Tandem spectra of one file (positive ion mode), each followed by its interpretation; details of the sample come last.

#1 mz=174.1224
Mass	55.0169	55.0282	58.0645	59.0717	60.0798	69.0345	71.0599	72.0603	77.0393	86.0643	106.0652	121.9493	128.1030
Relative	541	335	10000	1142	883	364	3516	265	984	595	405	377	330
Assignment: Tentative composition C7H16N3O2+. tR 191 s.
Fragment ions: 77.0393 = C6H5+ (CH11N3O2 lost) | 71.0599 = C3H7N2+ | 60.0798 = C3H10N+ | 58.0645 = C3H8N+ | 55.0169 = C3H3O+

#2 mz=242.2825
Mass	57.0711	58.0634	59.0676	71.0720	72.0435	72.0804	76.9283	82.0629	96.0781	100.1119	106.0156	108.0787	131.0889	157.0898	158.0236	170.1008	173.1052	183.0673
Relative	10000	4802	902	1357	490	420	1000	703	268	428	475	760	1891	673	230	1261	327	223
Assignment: Tentative composition C16H36N+. tR 200 s.
Fragment ions: 100.1119 = C6H14N+ | 72.0804 = C4H10N+ | 57.0711 = C4H9+

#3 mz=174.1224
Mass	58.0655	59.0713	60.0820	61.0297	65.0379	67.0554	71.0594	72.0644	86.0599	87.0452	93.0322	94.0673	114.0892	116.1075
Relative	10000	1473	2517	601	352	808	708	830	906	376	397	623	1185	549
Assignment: Tentative composition C7H16N3O2+. tR 246 s.
Fragment ions: 116.1075 = C6H14NO+ (CH2N2O lost) | 86.0599 = C4H8NO+ (C3H8N2O lost) | 71.0594 = C3H7N2+ | 67.0554 = C5H7+ | 61.0297 = C2H5O2+ | 60.0820 = C3H10N+ | 58.0655 = C3H8N+

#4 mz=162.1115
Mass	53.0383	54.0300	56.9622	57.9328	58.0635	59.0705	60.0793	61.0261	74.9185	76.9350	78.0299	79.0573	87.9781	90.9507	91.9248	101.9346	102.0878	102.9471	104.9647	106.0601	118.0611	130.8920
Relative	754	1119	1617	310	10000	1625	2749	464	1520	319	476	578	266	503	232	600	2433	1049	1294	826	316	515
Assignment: Ion formula C7H16NO3+; adduct and structure open. Some main peaks are unassigned, so the spectrum may be mixed. tR 182 s.

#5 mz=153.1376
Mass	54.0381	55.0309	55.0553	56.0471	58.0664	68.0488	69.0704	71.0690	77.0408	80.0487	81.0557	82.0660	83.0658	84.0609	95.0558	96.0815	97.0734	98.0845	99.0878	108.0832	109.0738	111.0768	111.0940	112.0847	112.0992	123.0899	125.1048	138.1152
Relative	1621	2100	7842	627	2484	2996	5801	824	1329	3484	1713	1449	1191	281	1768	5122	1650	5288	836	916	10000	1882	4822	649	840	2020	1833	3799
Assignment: Ion formula C9H17N2+; adduct and structure open. tR 260 s.
Fragment ions: 96.0815 = C6H10N+ (C3H7N lost) | 82.0660 = C5H8N+ (C4H9N lost) | 80.0487 = C5H6N+ (C4H11N lost) | 69.0704 = C5H9+ (C4H8N2 lost) | 68.0488 = C4H6N+ (C5H11N lost) | 58.0664 = C3H8N+ (C6H9N lost) | 55.0553 = C4H7+ (C5H10N2 lost)

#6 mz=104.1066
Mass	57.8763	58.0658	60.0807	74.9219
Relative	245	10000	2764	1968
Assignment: Ion formula C5H14NO+; adduct and structure open. tR 224 s.
Fragment ions: 60.0807 = C3H10N+ (C2H4O lost) | 58.0658 = C3H8N+ (C2H6O lost)

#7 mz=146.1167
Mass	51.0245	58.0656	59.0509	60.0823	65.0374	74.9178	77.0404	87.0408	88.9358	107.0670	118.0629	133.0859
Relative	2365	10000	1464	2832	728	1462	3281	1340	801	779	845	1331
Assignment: Ion formula C7H16NO2+; adduct and structure open. Some main peaks are unassigned, so the spectrum may be mixed. tR 234 s.

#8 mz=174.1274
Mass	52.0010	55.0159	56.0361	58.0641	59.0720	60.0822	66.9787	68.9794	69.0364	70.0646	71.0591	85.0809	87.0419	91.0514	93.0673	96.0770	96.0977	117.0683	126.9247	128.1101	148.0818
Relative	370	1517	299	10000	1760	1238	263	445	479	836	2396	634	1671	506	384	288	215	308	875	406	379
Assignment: Tentative composition C12H16N+. tR 179 s.
Structure candidates, most likely first: N-(2,3-dihydro-1H-inden-1-yl)propan-1-imine, CCC=NC1CCc2ccccc21 as [M+H]+ 0.39 | Phendimetrazine, CC1C(c2ccccc2)OCCN1C as [M+H-H2O]+ 0.04 | something else 0.57
Fragment ions: 70.0646 = C4H8N+ | 60.0822 = C3H10N+ | 58.0641 = C3H8N+

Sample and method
Preparation in this study: Ethanol extracts partitioned with n-BuOH, analysed by UPLC-QTOF-MS/MS (Agilent 6545); pure compounds run as authentic standards.
Study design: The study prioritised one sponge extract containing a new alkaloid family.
Run type: standard
Method: UPLC-QTOF MS/MS, Agilent 6545
Title: Marine Specimens Lab
MassIVE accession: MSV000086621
